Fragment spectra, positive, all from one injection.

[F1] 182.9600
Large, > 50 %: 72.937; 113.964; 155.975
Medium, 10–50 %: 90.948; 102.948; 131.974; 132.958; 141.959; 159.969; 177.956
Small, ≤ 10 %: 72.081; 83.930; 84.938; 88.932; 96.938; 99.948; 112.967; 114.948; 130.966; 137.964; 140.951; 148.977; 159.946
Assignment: Reads as inorganic or metal-containing ion. tR 440 s.

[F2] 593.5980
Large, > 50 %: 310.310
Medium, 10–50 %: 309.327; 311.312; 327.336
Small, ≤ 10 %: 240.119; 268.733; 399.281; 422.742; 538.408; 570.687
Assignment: [M+H]+ of C38H76N2O2; a weak lead is CCCCCCCCCCCCCCCCCC(=O)NCCNC(=O)CCCCCCCCCCCCCCCCC or something close to it. Likely class: Fatty Acyls. tR 325 s.
Annotated peaks: 327.336: C20H43N2O+; 310.310: C20H40NO+; 309.327: C20H41N2+
Ranked candidates for C38H76N2O2 [M+H]+: CCCCCCCCCCCCCCCCCC(=O)NCCNC(=O)CCCCCCCCCCCCCCCCC (0.44); something else (0.56)

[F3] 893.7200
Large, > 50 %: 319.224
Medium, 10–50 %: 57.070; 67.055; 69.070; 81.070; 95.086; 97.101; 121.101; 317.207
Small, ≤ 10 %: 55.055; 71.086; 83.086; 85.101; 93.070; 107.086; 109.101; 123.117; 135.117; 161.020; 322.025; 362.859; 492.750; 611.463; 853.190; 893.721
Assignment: Ion C55H98NaO7+, likely [M+Na]+ of C55H98O7; structure open. Likely class: Glycerolipids. tR 290 s.
Annotated peaks: 893.721: precursor; 611.463: C37H64NaO5+; 319.224: C18H32NaO3+; 135.117: C10H15+; 123.117: C9H15+; 121.101: C9H13+; 109.101: C8H13+; 107.086: C8H11+; 97.101: C7H13+; 95.086: C7H11+; 93.070: C7H9+; 85.101: C6H13+; 83.086: C6H11+; 81.070: C6H9+; 71.086: C5H11+; 69.070: C5H9+; 67.055: C5H7+; 57.070: C4H9+; 55.055: C4H7+

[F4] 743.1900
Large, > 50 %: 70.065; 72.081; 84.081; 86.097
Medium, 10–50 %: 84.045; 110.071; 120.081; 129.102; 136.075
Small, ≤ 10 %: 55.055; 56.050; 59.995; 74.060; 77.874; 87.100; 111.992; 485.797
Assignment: By mass alone: 129.102 C6H13N2O+, 120.081 C8H10N+, 110.071 C5H8N3+, 86.097 C5H12N+, 84.081 C5H10N+, 84.045 C4H6NO+, 74.060 C3H8NO+, 72.081 C4H10N+, 70.065 C4H8N+, 56.050 C3H6N+, 55.055 C4H7+. Often a marker: 120.081 (phenylalanine immonium), 110.071 (histidine immonium), 86.097 (leucine or isoleucine immonium); isomers are possible. tR 603 s.

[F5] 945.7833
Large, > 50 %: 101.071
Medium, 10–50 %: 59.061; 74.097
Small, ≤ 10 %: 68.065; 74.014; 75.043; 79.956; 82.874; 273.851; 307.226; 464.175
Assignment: By mass alone: 101.071 C4H9N2O+, 74.097 C4H12N+, 59.061 C2H7N2+. tR 308 s.

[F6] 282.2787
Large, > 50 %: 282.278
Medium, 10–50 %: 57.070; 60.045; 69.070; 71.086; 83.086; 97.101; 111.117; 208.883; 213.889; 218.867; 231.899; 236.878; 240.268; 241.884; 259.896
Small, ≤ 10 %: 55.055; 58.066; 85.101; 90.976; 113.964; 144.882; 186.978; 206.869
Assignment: Composition C18H36NO+; not identified further. tR 352 s.
Annotated peaks: 282.278: precursor; 240.268: C16H34N+ (C2H2O lost); 111.117: C8H15+; 97.101: C7H13+; 85.101: C6H13+; 83.086: C6H11+; 71.086: C5H11+; 69.070: C5H9+; 60.045: C2H6NO+; 58.066: C3H8N+; 57.070: C4H9+; 55.055: C4H7+
Ranked candidates: CCCCCCC=CCCCCCCCCNC(C)=O as [M+H]+ (in silico) (0.09); N-[(2S,3R)-3-hydroxyhexadecan-2-yl]acetamide, CCCCCCCCCCCCCC(O)C(C)NC(C)=O as [M+H-H2O]+ (0.03); something else (0.88)

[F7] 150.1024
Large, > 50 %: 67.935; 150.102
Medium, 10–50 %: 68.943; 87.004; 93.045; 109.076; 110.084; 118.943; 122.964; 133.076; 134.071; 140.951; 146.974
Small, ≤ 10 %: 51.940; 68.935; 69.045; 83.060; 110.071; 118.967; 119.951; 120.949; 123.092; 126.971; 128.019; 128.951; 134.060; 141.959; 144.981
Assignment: Best ion formula, uncertain: C8H12N3+. tR 358 s.

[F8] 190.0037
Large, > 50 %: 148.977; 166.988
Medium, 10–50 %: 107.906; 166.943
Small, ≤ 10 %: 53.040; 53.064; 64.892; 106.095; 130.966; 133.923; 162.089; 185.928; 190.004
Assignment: Reads as inorganic or metal-containing ion. tR 391 s.

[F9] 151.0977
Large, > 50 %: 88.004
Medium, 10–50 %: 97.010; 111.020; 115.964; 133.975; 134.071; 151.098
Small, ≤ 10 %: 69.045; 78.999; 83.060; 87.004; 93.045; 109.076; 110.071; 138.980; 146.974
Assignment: Best ion formula, uncertain: C7H11N4+. A better scan would help confirm this. Much of the strong signal is not assigned to this ion. tR 356 s.

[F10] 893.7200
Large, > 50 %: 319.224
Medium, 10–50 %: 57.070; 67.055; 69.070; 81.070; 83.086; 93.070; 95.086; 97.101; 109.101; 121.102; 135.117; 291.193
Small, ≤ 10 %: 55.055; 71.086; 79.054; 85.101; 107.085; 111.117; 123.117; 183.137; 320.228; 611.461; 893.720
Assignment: Ion C55H98NaO7+, likely [M+Na]+ of C55H98O7; structure open. Likely class: Glycerolipids. tR 320 s.
Annotated peaks: 893.720: precursor; 611.461: C37H64NaO5+; 319.224: C18H32NaO3+; 291.193: C16H28NaO3+; 183.137: C11H19O2+; 135.117: C10H15+; 123.117: C9H15+; 121.102: C9H13+; 109.101: C8H13+; 107.085: C8H11+; 97.101: C7H13+; 95.086: C7H11+; 93.070: C7H9+; 85.101: C6H13+; 83.086: C6H11+; 81.070: C6H9+; 79.054: C6H7+; 71.086: C5H11+; 69.070: C5H9+; 67.055: C5H7+; 57.070: C4H9+; 55.055: C4H7+

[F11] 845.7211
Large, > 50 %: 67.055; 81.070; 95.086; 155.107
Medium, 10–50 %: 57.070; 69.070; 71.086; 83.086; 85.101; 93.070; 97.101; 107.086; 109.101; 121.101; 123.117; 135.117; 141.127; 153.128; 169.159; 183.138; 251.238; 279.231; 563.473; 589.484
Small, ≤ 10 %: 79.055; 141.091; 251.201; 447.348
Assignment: Best ion formula, uncertain: C53H97O7+. This ion alone may not settle the call. tR 325 s.
Annotated peaks: 589.484: C37H65O5+; 447.348: C28H47O4+; 279.231: C18H31O2+; 251.238: C17H31O+; 251.201: C16H27O2+; 183.138: C11H19O2+; 169.159: C11H21O+; 155.107: C9H15O2+; 153.128: C10H17O+; 141.127: C9H17O+; 141.091: C8H13O2+; 135.117: C10H15+; 123.117: C9H15+; 121.101: C9H13+; 109.101: C8H13+; 107.086: C8H11+; 97.101: C7H13+; 95.086: C7H11+; 93.070: C7H9+; 85.101: C6H13+; 83.086: C6H11+; 81.070: C6H9+; 79.055: C6H7+; 71.086: C5H11+; 69.070: C5H9+; 67.055: C5H7+; 57.070: C4H9+

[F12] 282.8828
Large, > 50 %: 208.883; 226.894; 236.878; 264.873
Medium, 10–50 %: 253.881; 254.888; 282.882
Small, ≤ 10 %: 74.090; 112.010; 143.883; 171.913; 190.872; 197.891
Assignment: Reads as inorganic or metal-containing ion. tR 418 s.

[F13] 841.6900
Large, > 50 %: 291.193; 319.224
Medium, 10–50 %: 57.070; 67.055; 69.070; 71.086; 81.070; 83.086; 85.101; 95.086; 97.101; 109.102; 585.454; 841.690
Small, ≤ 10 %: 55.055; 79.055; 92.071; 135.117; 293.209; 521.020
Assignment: By mass alone: 135.117 C10H15+, 109.102 C8H13+, 97.101 C7H13+, 95.086 C7H11+, 92.071 C3H10NO2+, 85.101 C6H13+, 83.086 C6H11+, 81.070 C6H9+, 71.086 C5H11+, 69.070 C5H9+, 67.055 C5H7+, 57.070 C4H9+, 55.055 C4H7+. tR 295 s.

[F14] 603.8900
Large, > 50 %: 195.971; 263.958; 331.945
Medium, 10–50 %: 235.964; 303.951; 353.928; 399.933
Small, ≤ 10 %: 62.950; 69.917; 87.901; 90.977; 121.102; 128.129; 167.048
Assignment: Reads as inorganic or metal-containing ion. tR 349 s.

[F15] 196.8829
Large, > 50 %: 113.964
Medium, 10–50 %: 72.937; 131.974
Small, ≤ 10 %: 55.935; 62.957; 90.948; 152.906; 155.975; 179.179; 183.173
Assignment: Reads as inorganic or metal-containing ion. tR 416 s.

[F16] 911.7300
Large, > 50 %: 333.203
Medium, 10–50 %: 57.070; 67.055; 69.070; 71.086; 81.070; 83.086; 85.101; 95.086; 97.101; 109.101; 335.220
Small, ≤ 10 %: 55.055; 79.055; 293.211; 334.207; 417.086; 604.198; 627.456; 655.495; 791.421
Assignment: By mass alone: 109.101 C8H13+, 97.101 C7H13+, 95.086 C7H11+, 85.101 C6H13+, 83.086 C6H11+, 81.070 C6H9+, 79.055 C6H7+, 71.086 C5H11+, 69.070 C5H9+, 67.055 C5H7+, 57.070 C4H9+. tR 336 s.

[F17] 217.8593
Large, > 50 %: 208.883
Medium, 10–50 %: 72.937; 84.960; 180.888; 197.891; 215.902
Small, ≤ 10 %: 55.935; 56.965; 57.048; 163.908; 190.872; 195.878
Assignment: Reads as inorganic or metal-containing ion. tR 396 s.

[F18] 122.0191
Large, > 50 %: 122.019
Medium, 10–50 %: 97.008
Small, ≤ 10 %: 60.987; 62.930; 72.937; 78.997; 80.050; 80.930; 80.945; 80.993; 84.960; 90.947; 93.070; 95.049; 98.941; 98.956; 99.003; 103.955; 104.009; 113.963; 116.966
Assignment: Neutral losses: H2O to 104.009. tR 435 s.

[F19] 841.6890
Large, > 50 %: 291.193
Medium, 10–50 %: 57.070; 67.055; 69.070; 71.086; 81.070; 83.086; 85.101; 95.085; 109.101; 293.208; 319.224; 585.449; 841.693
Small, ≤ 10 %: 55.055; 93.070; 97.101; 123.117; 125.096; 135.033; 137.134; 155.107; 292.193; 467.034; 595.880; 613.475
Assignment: By mass alone: 109.101 C8H13+, 97.101 C7H13+, 95.085 C7H11+, 85.101 C6H13+, 83.086 C6H11+, 81.070 C6H9+, 71.086 C5H11+, 69.070 C5H9+, 67.055 C5H7+, 57.070 C4H9+, 55.055 C4H7+. tR 325 s.

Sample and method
MS platform: Q Exactive
Sample metadata: run type: blank
Data set: ABX 3D Mouse Plates 22-28
Keywords: 3DMouse
